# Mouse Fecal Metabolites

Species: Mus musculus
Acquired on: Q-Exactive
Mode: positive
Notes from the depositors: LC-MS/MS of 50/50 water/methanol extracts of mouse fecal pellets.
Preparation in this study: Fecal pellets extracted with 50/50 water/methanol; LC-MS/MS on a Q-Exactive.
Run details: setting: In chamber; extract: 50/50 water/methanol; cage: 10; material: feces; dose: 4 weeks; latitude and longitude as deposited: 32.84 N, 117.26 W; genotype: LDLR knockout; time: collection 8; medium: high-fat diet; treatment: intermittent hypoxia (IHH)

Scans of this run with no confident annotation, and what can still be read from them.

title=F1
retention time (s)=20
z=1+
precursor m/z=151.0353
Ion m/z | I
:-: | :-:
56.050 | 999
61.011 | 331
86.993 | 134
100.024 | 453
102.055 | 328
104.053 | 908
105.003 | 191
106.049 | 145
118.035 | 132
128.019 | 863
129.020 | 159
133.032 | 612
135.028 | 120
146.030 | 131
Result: Unknown.

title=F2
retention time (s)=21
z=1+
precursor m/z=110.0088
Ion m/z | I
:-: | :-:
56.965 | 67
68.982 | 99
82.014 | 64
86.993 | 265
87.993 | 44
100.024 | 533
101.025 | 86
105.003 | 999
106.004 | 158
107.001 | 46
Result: Reads as magnesium adduct ion (MgC3H4NO2+).

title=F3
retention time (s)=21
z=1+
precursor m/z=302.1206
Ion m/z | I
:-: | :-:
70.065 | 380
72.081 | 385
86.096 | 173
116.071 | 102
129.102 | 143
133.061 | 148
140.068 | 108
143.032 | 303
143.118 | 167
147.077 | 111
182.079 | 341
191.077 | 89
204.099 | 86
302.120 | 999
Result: Likely formula C11H21NO7 ([M+Na]+, ion C11H21NNaO7+). Class: Carboxylic acids and derivatives. Another ion of the same compound would help confirm this.
Peak assignments: 302.120 C11H21NNaO7+ (precursor) | 182.079 C7H13NNaO3+ | 143.032 C4H8NaO4+ | 140.068 C5H11NNaO2+ | 116.071 C5H10NO2+ | 86.096 C5H12N+ | 72.081 C4H10N+ | 70.065 C4H8N+

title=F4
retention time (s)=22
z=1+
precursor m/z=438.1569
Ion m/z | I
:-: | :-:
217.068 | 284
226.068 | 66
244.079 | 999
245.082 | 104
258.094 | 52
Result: Formula candidates: C21H28NO7S+, score 0.20.

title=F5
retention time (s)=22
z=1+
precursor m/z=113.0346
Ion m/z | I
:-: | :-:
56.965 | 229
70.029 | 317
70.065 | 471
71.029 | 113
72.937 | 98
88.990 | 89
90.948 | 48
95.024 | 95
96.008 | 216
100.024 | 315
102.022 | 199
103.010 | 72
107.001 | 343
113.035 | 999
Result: Ion formula C4H5N2O2+; adduct and structure open.

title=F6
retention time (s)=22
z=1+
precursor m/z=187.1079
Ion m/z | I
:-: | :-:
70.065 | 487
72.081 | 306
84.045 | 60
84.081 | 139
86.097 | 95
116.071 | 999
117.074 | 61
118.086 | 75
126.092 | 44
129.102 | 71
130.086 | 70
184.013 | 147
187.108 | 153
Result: [M+H]+ of C8H14N2O3; probably Alanyl-proline, CC(N)C(=O)N1CCCC1C(=O)O or a near isomer. Class: Carboxylic acids and derivatives.
Peak assignments: 187.108 C8H15N2O3+ (precursor) | 130.086 C6H12NO2+ | 129.102 C6H13N2O+ | 126.092 C7H12NO+ | 118.086 C5H12NO2+ | 116.071 C5H10NO2+ | 86.097 C5H12N+ | 84.081 C5H10N+ | 84.045 C4H6NO+ | 72.081 C4H10N+ | 70.065 C4H8N+
Possible structures for C8H14N2O3 [M+H]+ (probability): Alanyl-proline, CC(N)C(=O)N1CCCC1C(=O)O (73%) | not listed (27%)

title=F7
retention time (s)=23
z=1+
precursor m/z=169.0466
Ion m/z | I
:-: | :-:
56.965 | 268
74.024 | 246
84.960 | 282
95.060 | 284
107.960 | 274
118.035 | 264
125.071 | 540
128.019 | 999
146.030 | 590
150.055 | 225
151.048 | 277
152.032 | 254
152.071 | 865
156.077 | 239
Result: Low-mass fragments fit 95.060 C5H7N2+.

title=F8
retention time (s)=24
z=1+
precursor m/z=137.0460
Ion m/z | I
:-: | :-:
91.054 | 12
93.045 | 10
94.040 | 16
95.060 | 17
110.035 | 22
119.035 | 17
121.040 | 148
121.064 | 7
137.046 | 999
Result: Likely formula C5H4N4O ([M+H]+, ion C5H5N4O+).
